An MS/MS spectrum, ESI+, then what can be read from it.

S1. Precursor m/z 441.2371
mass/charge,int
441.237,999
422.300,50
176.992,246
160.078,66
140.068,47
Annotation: Best ion formula, uncertain: C21H39NaO6P+. Likely class: Glycerophospholipids. This ion alone may not settle the call. (p = 0.74). Eluted at 8.0 min.
Assigned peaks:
m/z 176.992 C3H7NaO5P+
m/z 441.237 precursor

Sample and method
Source given for the study: food metagenome
Instrument: maXis
Material: AA Kenyan coffee beans raw
Method: dilution 1x
Extract: ethanol
Project: GFOP - Food - Plate16 fruit/veg
Repository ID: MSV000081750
